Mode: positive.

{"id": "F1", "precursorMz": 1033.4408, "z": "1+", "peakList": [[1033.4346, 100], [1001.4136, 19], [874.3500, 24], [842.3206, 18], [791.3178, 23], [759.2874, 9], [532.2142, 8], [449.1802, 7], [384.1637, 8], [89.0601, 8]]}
By mass alone: 89.0601 C4H9O2+. No confident formula. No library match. Observed at 497 s.

{"id": "F2", "precursorMz": 395.2063, "z": "1+", "peakList": [[395.2086, 86, "C21H31O7+ (precursor)"], [377.1968, 72, "C21H29O6+ (H2O lost)"], [363.1432, 85], [335.1487, 70], [317.1382, 100, "C18H21O5+ (C3H10O2 lost)"], [303.1227, 73], [271.1329, 70], [257.1169, 88], [229.1223, 75, "C15H17O2+"], [215.1066, 75, "C14H15O2+"]]}
C21H31O7+; most likely C21H30O7 as [M+H]+. No structure assigned. Observed at 497 s.

{"id": "F3", "precursorMz": 377.1957, "z": "1+", "peakList": [[377.1960, 100, "C21H29O6+ (precursor)"], [359.1852, 50, "C21H27O5+ (H2O lost)"], [345.1699, 44, "C20H25O5+ (CH4O lost)"], [345.1330, 37], [327.1592, 39, "C20H23O4+ (CH6O2 lost)"], [317.1746, 38, "C19H25O4+ (C2H4O2 lost)"], [317.1383, 38, "C18H21O5+ (C3H8O lost)"], [299.1638, 52], [299.1277, 37, "C18H19O4+ (C3H10O2 lost)"], [285.1483, 40, "C18H21O3+ (C3H8O3 lost)"]]}
C21H29O6+; most likely C21H28O6 as [M+H]+. No structure assigned. Observed at 502 s.

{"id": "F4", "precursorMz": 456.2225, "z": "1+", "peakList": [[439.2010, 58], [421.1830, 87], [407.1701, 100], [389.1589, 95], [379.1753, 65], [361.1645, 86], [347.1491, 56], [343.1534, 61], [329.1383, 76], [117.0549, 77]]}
C22H34NO9+; most likely C22H30O9 as [M+NH4]+. No structure assigned. Observed at 502 s.

{"id": "F5", "precursorMz": 167.1066, "peakList": [[167.1065, 100, "C10H15O2+ (precursor)"], [149.0960, 27, "C10H13O+ (H2O lost)"], [125.0598, 15, "C7H9O2+ (C3H6 lost)"], [121.1013, 39, "C9H13+ (CH2O2 lost)"], [120.9809, 17], [107.0858, 25, "C8H11+ (C2H4O2 lost)"], [102.9706, 25], [93.0703, 18, "C7H9+ (C3H6O2 lost)"], [84.9602, 92], [79.0548, 12, "C6H7+ (C4H8O2 lost)"]]}
Ion formula C10H15O2+; adduct and structure open. Observed at 503 s.

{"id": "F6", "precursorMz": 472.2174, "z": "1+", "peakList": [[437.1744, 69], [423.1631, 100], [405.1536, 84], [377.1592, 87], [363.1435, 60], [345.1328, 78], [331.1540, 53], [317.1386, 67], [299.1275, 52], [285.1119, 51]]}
C22H34NO10+; most likely C22H30O10 as [M+NH4]+. No structure assigned. Observed at 504 s.

{"id": "F7", "precursorMz": 317.1592, "z": "1+", "peakList": [[285.1321, 21], [257.1371, 31], [243.1223, 100], [239.1259, 13], [225.1105, 12], [197.1169, 14, "C11H17O3+"], [187.0600, 78, "C8H11O5+"], [159.0651, 30, "C7H11O4+"], [141.0545, 72, "C7H9O3+"], [97.0652, 11, "C6H9O+"]]}
C15H25O7+; most likely C15H24O7 as [M+H]+. No structure assigned. Observed at 504 s.

{"id": "F8", "precursorMz": 405.1902, "peakList": [[405.1896, 100, "C22H29O7+ (precursor)"], [387.1790, 25], [373.1649, 19, "C21H25O6+ (CH4O lost)"], [359.1848, 15], [355.1535, 15], [345.1694, 17, "C20H25O5+ (C2H4O2 lost)"], [327.1583, 25], [299.1636, 17], [267.1376, 16], [101.0601, 48, "C5H9O2+"]]}
C22H29O7+; most likely C22H28O7 as [M+H]+. No structure assigned. Observed at 507 s.

{"id": "F9", "precursorMz": 435.2002, "z": "1+", "peakList": [[417.1902, 100], [403.1798, 75], [385.1651, 64, "C22H25O6+ (CH6O2 lost)"], [357.1700, 73, "C21H25O5+ (C2H6O3 lost)"], [343.1545, 60, "C20H23O5+ (C3H8O3 lost)"], [339.1589, 65, "C21H23O4+ (C2H8O4 lost)"], [325.1432, 53], [297.1484, 64, "C19H21O3+"], [283.1328, 55, "C18H19O3+"], [115.0756, 55, "C6H11O2+"]]}
C23H31O8+; most likely C23H30O8 as [M+H]+. No structure assigned. Observed at 507 s.

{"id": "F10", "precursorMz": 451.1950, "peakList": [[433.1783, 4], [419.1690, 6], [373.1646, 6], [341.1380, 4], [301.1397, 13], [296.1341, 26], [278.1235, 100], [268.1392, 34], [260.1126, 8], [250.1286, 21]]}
Best ion formula, uncertain: C23H31O9+. This scan alone may not settle the call. Some main peaks are unassigned, so the spectrum may be mixed. Observed at 508 s.

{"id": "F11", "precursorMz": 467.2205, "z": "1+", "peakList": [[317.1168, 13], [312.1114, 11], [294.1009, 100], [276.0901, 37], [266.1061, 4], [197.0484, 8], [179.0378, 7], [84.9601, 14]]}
Tentative formulas, best first: C26H32ClN4O2+ (score 0.30, explains 77%); C23H35N2O6S+ (score 0.11, explains 77%). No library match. Observed at 509 s.

{"id": "F12", "precursorMz": 482.3580, "peakList": [[482.3588, 100, "C26H48N3O5+ (precursor)"], [292.0628, 4], [291.0659, 3], [255.2065, 55, "C14H27N2O2+"], [248.0730, 4], [247.0763, 4], [228.1593, 15, "C12H22NO3+"], [196.1332, 11, "C11H18NO2+"], [192.1382, 2], [124.1123, 2]]}
Best ion formula, uncertain: C26H48N3O5+. Observed at 510 s.

{"id": "F13", "precursorMz": 500.3782, "peakList": [[483.3524, 6], [309.0657, 11], [291.2162, 3], [263.0604, 4], [233.1747, 12, "C12H25O4+"], [175.1329, 40, "C9H19O3+"], [117.0912, 100, "C6H13O2+"], [115.0757, 9, "C6H11O2+"], [101.0964, 3], [99.0809, 5, "C6H11O+"]]}
[M+NH4]+ of C24H50O9, probably PPG (8), CC(O)COC(C)COC(C)COC(C)COC(C)COC(C)COC(C)COC(C)CO. Observed at 510 s.
Candidates for C24H50O9 [M+NH4]+, with the chance of each: PPG (8), CC(O)COC(C)COC(C)COC(C)COC(C)COC(C)COC(C)COC(C)CO, p=0.75; OCCCOCCCOCCCOCCCOCCCOCCCOCCCOCCCO, p=0.05; CC(O)COC(C)COC(C)COC(C)COCC(C)OCC(C)OCC(C)OCC(C)O, p=0.04; not listed, p=0.16

{"id": "F14", "precursorMz": 393.1896, "peakList": [[393.1912, 100, "C21H29O7+ (precursor)"], [375.1808, 41, "C21H27O6+ (H2O lost)"], [361.1653, 45, "C20H25O6+ (CH4O lost)"], [343.1545, 40, "C20H23O5+ (CH6O2 lost)"], [315.1592, 61, "C19H23O4+ (C2H6O3 lost)"], [301.1437, 36, "C18H21O4+ (C3H8O3 lost)"], [297.1486, 37, "C19H21O3+ (C2H8O4 lost)"], [283.1328, 37, "C18H19O3+"], [255.1378, 36, "C17H19O2+"], [241.1221, 37, "C16H17O2+"]]}
C21H29O7+; most likely C21H28O7 as [M+H]+. No structure assigned. Observed at 513 s.

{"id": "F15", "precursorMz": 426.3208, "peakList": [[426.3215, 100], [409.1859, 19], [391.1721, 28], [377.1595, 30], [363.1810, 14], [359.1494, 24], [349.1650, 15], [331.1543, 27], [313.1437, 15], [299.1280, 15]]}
No confident formula. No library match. Observed at 514 s.

{"id": "F16", "precursorMz": 423.2007, "z": "1+", "peakList": [[423.2043, 100, "C22H31O8+ (precursor)"], [405.1925, 37, "C22H29O7+ (H2O lost)"], [391.1784, 31], [373.1646, 39, "C21H25O6+ (CH6O2 lost)"], [345.1696, 41, "C20H25O5+ (C2H6O3 lost)"], [327.1588, 39], [313.1432, 43, "C19H21O4+"], [285.1482, 37, "C18H21O3+"], [267.1377, 31], [119.0857, 33, "C9H11+"]]}
C22H31O8+; most likely C22H30O8 as [M+H]+. No structure assigned. Observed at 515 s.

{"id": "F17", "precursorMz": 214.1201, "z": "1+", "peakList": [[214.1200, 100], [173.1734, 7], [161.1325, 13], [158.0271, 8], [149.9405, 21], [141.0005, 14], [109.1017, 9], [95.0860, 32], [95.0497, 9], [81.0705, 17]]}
By mass alone: 161.1325 C12H17+, 109.1017 C8H13+, 95.0860 C7H11+, 95.0497 C6H7O+, 81.0705 C6H9+. No confident formula. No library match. Observed at 517 s.

{"id": "F18", "precursorMz": 266.2324, "peakList": [[249.2060, 56, "C13H29O4+ (NH3 lost)"], [234.1494, 7], [175.1329, 18], [173.1537, 43, "C10H21O2+ (C3H11NO2 lost)"], [117.0912, 100, "C6H13O2+"], [115.1120, 35, "C7H15O+"], [115.0758, 6, "C6H11O2+"], [101.0965, 31, "C6H13O+"], [99.0809, 10, "C6H11O+"], [81.0705, 7, "C6H9+"]]}
Tentatively Tri(propylene glycol) butyl ether, CCCCOCC(C)OCC(C)OCC(C)O (C13H28O4, [M+NH4]+). Observed at 518 s.
Candidates for C13H28O4 [M+NH4]+, with the chance of each: Tri(propylene glycol) butyl ether, CCCCOCC(C)OCC(C)OCC(C)O, p=0.66; 3-[3-(3-butoxypropoxy)propoxy]propan-1-ol, CCCCOCCCOCCCOCCCO, p=0.08; not listed, p=0.26

{"id": "F19", "precursorMz": 209.0807, "z": "1+", "peakList": [[177.0545, 11, "C10H9O3+ (CH4O lost)"], [163.0388, 100, "C9H7O3+ (C2H6O lost)"], [149.0959, 4], [149.0233, 59, "C8H5O3+ (C3H8O lost)"], [84.9602, 4]]}
Tentatively 2-O-ethyl 1-O-methyl benzene-1,2-dicarboxylate, CCOC(=O)c1ccccc1C(=O)OC (C11H12O4, [M+H]+). Observed at 519 s.
Candidates for C11H12O4 [M+H]+, with the chance of each: 2-O-ethyl 1-O-methyl benzene-1,2-dicarboxylate, CCOC(=O)c1ccccc1C(=O)OC, p=0.67; CCOC1C(=C=O)C=CC=C1C(=O)OC, p=0.04; not listed, p=0.29

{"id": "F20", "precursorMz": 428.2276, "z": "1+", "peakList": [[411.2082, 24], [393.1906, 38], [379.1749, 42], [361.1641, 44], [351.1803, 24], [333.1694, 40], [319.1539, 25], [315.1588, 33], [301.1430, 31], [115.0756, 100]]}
C21H34NO8+; most likely C21H30O8 as [M+NH4]+. No structure assigned. Observed at 520 s.

{"id": "F21", "precursorMz": 411.2012, "z": "1+", "peakList": [[361.1646, 89, "C20H25O6+ (CH6O2 lost)"], [333.1696, 88, "C19H25O5+ (C2H6O3 lost)"], [315.1587, 85], [301.1430, 100], [287.1273, 74], [273.1481, 76], [273.1119, 75], [255.1389, 83], [241.1225, 77], [107.0858, 69, "C8H11+"]]}
C21H31O8+; most likely C21H30O8 as [M+H]+. No structure assigned. Observed at 521 s.

{"id": "F22", "precursorMz": 321.1694, "z": "1+", "peakList": [[321.1688, 100, "C18H25O5+ (precursor)"], [303.1579, 42], [289.1425, 33], [275.1631, 31], [261.1477, 35], [243.1372, 43], [229.1221, 33, "C15H17O2+ (C3H8O3 lost)"], [201.0910, 29, "C13H13O2+"], [187.1118, 29, "C13H15O+"], [173.0963, 28, "C12H13O+"]]}
C18H25O5+; most likely C18H24O5 as [M+H]+. No structure assigned. Observed at 522 s.

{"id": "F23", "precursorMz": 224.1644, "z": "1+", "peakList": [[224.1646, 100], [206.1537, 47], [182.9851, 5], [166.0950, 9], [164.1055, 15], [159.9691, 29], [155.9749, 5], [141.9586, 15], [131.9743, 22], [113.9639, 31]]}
Ion formula C13H22NO2+; adduct and structure open. Observed at 525 s.

{"id": "F24", "precursorMz": 322.2739, "z": "1+", "peakList": [[322.2733, 100, "C20H36NO2+ (precursor)"], [254.2112, 81, "C15H28NO2+ (C5H8 lost)"], [252.1956, 39, "C15H26NO2+ (C5H10 lost)"], [198.1490, 17, "C11H20NO2+"], [186.1488, 36, "C10H20NO2+"], [184.1332, 47, "C10H18NO2+"], [130.0863, 36, "C6H12NO2+"], [118.0864, 49, "C5H12NO2+"], [116.0708, 11, "C5H10NO2+"], [101.0601, 59, "C5H9O2+"]]}
C20H36NO2+; most likely C20H35NO2 as [M+H]+. No structure assigned. Observed at 526 s.

{"id": "F25", "precursorMz": 294.2637, "z": "1+", "peakList": [[294.2636, 5, "C15H36NO4+ (precursor)"], [262.1113, 4], [249.2059, 77, "C13H29O4+ (C2H7N lost)"], [234.1170, 5], [173.1536, 84], [139.1119, 4], [133.1013, 4, "C10H13+"], [117.0912, 29, "C6H13O2+"], [115.1120, 100, "C7H15O+"], [97.1015, 5, "C7H13+"]]}
C15H36NO4+; most likely C15H32O4 as [M+NH4]+. No structure assigned. Observed at 528 s.
Candidates for C15H32O4 [M+NH4]+, with the chance of each: 1-[2-[2-(2-ethoxypropoxy)propoxy]propoxy]butane, CCCCOCC(C)OCC(C)OCC(C)OCC, p=0.11; not listed, p=0.89

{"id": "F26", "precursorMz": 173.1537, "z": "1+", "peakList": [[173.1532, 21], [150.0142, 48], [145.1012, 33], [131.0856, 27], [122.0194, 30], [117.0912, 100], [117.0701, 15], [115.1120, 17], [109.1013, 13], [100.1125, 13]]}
C10H21O2+; most likely C10H20O2 as [M+H]+. No structure assigned. Observed at 528 s.

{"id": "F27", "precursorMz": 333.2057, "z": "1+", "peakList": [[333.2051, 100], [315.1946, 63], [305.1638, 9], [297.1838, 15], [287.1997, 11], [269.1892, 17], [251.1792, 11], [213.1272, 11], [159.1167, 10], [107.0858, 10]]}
Ion formula C20H29O4+; adduct and structure open. Observed at 530 s.

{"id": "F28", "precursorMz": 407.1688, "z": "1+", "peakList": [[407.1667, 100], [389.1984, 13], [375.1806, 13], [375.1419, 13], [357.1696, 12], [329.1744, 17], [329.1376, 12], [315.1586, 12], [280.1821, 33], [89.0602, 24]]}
By mass alone: 89.0602 C4H9O2+. No confident formula. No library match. Observed at 532 s.

{"id": "F29", "precursorMz": 351.1801, "z": "1+", "peakList": [[351.1794, 100, "C19H27O6+ (precursor)"], [333.1695, 56, "C19H25O5+ (H2O lost)"], [319.1537, 42], [301.1434, 38, "C18H21O4+ (CH6O2 lost)"], [291.1589, 34, "C17H23O4+ (C2H4O2 lost)"], [273.1483, 50, "C17H21O3+ (C2H6O3 lost)"], [259.1329, 34, "C16H19O3+ (C3H8O3 lost)"], [245.1537, 32, "C16H21O2+"], [231.1377, 31, "C15H19O2+"], [213.1273, 34, "C15H17O+"]]}
C19H27O6+; most likely C19H26O6 as [M+H]+. No structure assigned. Observed at 533 s.

{"id": "F30", "precursorMz": 333.1695, "z": "1+", "peakList": [[333.1689, 100, "C19H25O5+ (precursor)"], [315.1952, 44], [315.1587, 31], [301.1440, 29, "C18H21O4+ (CH4O lost)"], [287.1637, 25], [273.1483, 34, "C17H21O3+ (C2H4O2 lost)"], [255.1377, 35, "C17H19O2+ (C2H6O3 lost)"], [227.1427, 25, "C16H19O+"], [213.1273, 27, "C15H17O+"], [107.0859, 26, "C8H11+"]]}
Ion formula C19H25O5+; adduct and structure open. Observed at 537 s.

{"id": "F31", "precursorMz": 500.2489, "z": "1+", "peakList": [[465.2142, 9, "C24H33O9+ (H2O + NH3 lost)"], [451.2047, 10], [433.1870, 11, "C23H29O8+ (CH9NO2 lost)"], [405.1952, 8], [401.1575, 6], [373.1650, 9, "C21H25O6+"], [313.1433, 7], [171.1018, 19, "C9H15O3+"], [117.0549, 100, "C5H9O3+"], [81.0705, 14, "C6H9+"]]}
Best ion formula, uncertain: C24H38NO10+. Observed at 540 s.

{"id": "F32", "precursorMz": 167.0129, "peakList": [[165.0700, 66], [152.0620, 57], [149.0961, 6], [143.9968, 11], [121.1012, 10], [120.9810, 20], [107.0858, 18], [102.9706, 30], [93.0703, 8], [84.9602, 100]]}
No confident formula. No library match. Observed at 541 s.

{"id": "F33", "precursorMz": 243.1592, "peakList": [[229.1433, 53, "C12H21O4+ (CH2 lost)"], [211.1325, 6, "C12H19O3+ (CH4O lost)"], [193.1223, 100, "C12H17O2+ (CH6O2 lost)"], [175.1117, 14, "C12H15O+ (CH8O3 lost)"], [165.1274, 63, "C11H17O+ (C2H6O3 lost)"], [149.1324, 7, "C11H17+ (C2H6O4 lost)"], [147.1168, 66, "C11H15+ (C2H8O4 lost)"], [123.1170, 11, "C9H15+"], [121.1013, 6, "C9H13+"], [105.0702, 13, "C8H9+"]]}
A weak lead: FA 12:2;O2 methyl ester, C13H22O4, [M+H]+. Observed at 543 s.

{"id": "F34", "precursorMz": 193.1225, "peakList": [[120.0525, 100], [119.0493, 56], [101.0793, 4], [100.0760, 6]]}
Ion formula C12H17O2+; adduct and structure open. Observed at 544 s.

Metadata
Source given for the study: Microbiota
Instrument: Q Exactive
Material: coral reef dissolved organic matter
Method: Q Exactive
Title: 190325 TX CU18 MCSMAC MeOH H20 FA
